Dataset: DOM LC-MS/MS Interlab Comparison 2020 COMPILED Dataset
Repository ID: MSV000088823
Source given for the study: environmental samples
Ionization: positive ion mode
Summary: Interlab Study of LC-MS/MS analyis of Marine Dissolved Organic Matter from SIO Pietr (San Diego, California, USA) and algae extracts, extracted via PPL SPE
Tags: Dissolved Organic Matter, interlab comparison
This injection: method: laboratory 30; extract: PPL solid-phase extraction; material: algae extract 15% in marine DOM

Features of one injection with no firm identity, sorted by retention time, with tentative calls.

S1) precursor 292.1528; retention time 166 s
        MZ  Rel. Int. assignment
   96.0802          2  C6H10N+
  165.0900          2 C10H13O2+
  202.1213          2 C13H16NO+ (C3H6O3 lost)
  218.1153          2 C13H16NO2+ (C3H6O2 lost)
  230.1531          2 C15H20NO+ (CH2O3 lost)
  232.1316          2 C14H18NO2+ (C2H4O2 lost)
  246.1485          2
  248.1636          2 C15H22NO2+ (CO2 lost)
  257.1017          1
  274.1075          2
  274.1439          3
  274.1791          2
  275.1379          2
  292.1536        100 precursor
-> Tentative composition C16H22NO4+. Confidence 0.89.

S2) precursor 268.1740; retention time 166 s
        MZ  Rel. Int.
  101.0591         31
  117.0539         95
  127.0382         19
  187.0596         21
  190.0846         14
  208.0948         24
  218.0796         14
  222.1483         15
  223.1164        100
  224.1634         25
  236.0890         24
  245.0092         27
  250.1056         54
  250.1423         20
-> Tentative composition C11H26NO6+. This spectrum alone may not be enough to confirm it.

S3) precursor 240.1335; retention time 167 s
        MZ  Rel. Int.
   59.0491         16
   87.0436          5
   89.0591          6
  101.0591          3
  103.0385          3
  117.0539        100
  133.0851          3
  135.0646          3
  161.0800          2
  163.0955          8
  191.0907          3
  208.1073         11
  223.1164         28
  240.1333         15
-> Formula candidates: C11H18N3O3+ (score 0.11, explains 66%). Losses from the precursor: CH4O to 208.1073. By mass alone: 163.0955 C7H15O4+, 117.0539 C5H9O3+, 89.0591 C4H9O2+, 59.0491 C3H7O+.

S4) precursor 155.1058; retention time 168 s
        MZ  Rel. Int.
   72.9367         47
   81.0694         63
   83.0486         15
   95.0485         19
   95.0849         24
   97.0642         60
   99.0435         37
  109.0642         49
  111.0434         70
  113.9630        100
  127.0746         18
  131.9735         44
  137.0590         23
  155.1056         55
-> Losses from the precursor: C2H4 to 127.0746, C2H6O to 109.0642, C4H8 to 99.0435, C2H4O2 to 95.0849. By mass alone: 127.0746 C7H11O2+, 111.0434 C6H7O2+, 109.0642 C7H9O+, 99.0435 C5H7O2+, 97.0642 C6H9O+, 95.0849 C7H11+, 95.0485 C6H7O+, 83.0486 C5H7O+, 81.0694 C6H9+.

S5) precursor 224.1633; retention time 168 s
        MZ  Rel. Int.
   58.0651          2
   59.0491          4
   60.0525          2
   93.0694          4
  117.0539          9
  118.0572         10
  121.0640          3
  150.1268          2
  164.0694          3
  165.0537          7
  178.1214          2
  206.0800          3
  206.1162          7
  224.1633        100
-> Tentative composition C13H22NO2+. This scan alone may not settle the call.

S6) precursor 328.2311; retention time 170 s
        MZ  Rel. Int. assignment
   89.0591         77  C4H9O2+
  131.0334          9  C5H7O4+
  133.0852         61 C6H13O3+
  145.0490          3
  177.1112         21 C8H17O4+
  195.1215          5 C8H19O5+
  239.1474          4 C10H23O6+ (C4H11NO lost)
  283.1736        100 C12H27O7+ (C2H7N lost)
  328.2324          4 precursor
-> [M+NH4]+ of C14H30O7; best candidate, uncertain: CCOCCOCCOCCOCCOCCOCCO. Confidence 0.63.
Possible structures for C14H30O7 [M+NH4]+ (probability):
  CCOCCOCCOCCOCCOCCOCCO 0.63
  something else 0.37

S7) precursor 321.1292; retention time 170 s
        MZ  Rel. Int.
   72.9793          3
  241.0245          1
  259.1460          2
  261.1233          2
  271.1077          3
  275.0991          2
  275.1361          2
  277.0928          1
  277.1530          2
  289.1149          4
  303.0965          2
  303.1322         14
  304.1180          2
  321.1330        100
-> Unknown.

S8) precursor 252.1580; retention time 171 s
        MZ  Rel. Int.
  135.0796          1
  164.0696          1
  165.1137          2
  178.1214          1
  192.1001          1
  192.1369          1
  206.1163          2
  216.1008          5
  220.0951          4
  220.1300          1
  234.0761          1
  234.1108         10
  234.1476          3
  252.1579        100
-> Tentative composition C14H22NO3+.

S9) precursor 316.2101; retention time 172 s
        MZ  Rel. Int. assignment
   84.0803          4  C5H10N+
   85.0643          6   C5H9O+
   99.0435          3
  102.0908          3
  115.0382          5  C5H7O3+
  123.1160          4   C9H15+
  144.0646          2
  159.0642         19 C7H11O4+
  176.0907         25 C7H14NO4+
  216.1218         89 C10H18NO4+
  260.1480          2
  316.2102        100 precursor
-> [M+H]+ of C16H29NO5; best candidate, uncertain: COC(=O)CCC(=O)OCCN1C(C)(C)CC(O)CC1(C)C. Confidence 0.66.
Possible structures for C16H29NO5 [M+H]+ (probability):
  COC(=O)CCC(=O)OCCN1C(C)(C)CC(O)CC1(C)C 0.66
  C=C(CC(=O)OC)OOCCN1C(C)(C)CC(O)CC1(C)C 0.06
  COC(=O)CCC(=O)OCCN1C(C)(C)CCC(O)C1(C)C 0.03
  something else 0.25

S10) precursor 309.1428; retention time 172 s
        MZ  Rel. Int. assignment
  120.0801         14  C8H10N+
  122.0705          9
  123.0784         20
  162.0753          7 C6H12NO4+
  231.1122          6 C13H15N2O2+ (C2H6O3 lost)
  233.1272          6 C13H17N2O2+ (C2H4O3 lost)
  259.0696          6
  259.1063          4 C14H15N2O3+ (CH6O2 lost)
  263.1380          5 C14H19N2O3+ (CH2O2 lost)
  277.1167          8 C14H17N2O4+ (CH4O lost)
  291.0958          6
  291.1320         20 C15H19N2O4+ (H2O lost)
  292.1163          3 C15H18NO5+ (NH3 lost)
  309.1429        100 precursor
-> Ion C15H21N2O5+, likely [M+H]+ of C15H20N2O5; structure open. Confidence 0.87.

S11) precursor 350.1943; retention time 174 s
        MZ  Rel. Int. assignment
   72.8805          1
  124.1114          2  C8H14N+
  166.1214          2 C10H16NO+
  288.1406          4
  288.1947          1 C18H26NO2+ (CH2O3 lost)
  306.2054          1 C18H28NO3+ (CO2 lost)
  314.1743          1
  318.1008          1
  318.1421          1
  332.1183          2
  332.1491          1
  332.1844         10 C19H26NO4+ (H2O lost)
  333.1446          1
  350.1958        100 precursor
-> Tentative composition C19H28NO5+. Confidence 0.50.

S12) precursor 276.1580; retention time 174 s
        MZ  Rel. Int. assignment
  120.0804          1  C8H10N+
  146.0956          1 C10H12N+
  198.1265          2 C14H16N+ (C2H6O3 lost)
  202.1074          1
  202.1210          1 C13H16NO+ (C3H6O2 lost)
  206.1165          4 C12H16NO2+ (C4H6O lost)
  216.1018          1
  216.1375          1 C14H18NO+ (C2H4O2 lost)
  230.1157          1 C14H16NO2+ (C2H6O lost)
  230.1532          1 C15H20NO+ (CH2O2 lost)
  241.1051          1
  258.1501          2
  259.1099          1
  276.1581        100 precursor
-> Ion C16H22NO3+, likely [M+H]+ of C16H21NO3; structure open. Confidence 0.73.
Possible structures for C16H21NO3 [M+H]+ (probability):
  Annotine, CC12CC34C5CCCN3CC=CC4(O)C1CC5OC2=O 0.13
  something else 0.87

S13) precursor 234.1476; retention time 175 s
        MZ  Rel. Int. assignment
   88.0387          1 C3H6NO2+
   97.0644          1   C6H9O+
  102.0907          1 C5H12NO+
  116.0698          1 C5H10NO2+
  146.1165          2 C7H16NO2+ (C7H4 lost)
  153.0901          1 C9H13O2+ (C5H7N lost)
  174.1268          2 C12H16N+ (C2H4O2 lost)
  175.0858          1
  199.0955          2
  202.0850          1
  202.1218          3 C13H16NO+ (CH4O lost)
  216.1010          3
  216.1360          1 C14H18NO+ (H2O lost)
  234.1475        100 precursor
-> Composition C14H20NO2+; not identified further. Confidence 0.97.

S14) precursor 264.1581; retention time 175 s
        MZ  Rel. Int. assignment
  103.0384          6  C4H7O3+
  109.0642          3   C7H9O+
  123.0797          3  C8H11O+
  127.0746          5 C7H11O2+
  145.0852          6 C7H13O3+
  169.0850         20 C9H13O3+ (C6H9N lost)
  183.1008          5 C10H15O3+ (C5H7N lost)
  211.0952          2
  229.1056          2
  232.0956          3
  246.1106          9
  246.1305          5
  246.1494          3
  264.1581        100 precursor
-> Ion C15H22NO3+, likely [M+H]+ of C15H21NO3; structure open. Confidence 0.77.

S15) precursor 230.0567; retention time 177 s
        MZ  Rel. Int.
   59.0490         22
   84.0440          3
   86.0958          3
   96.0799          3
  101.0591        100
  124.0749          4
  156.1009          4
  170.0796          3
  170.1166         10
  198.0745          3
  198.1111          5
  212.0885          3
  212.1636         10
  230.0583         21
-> Formula candidates: C9H13NO4P+ (score 0.20, explains 68%). By mass alone: 101.0591 C5H9O2+, 59.0490 C3H7O+.
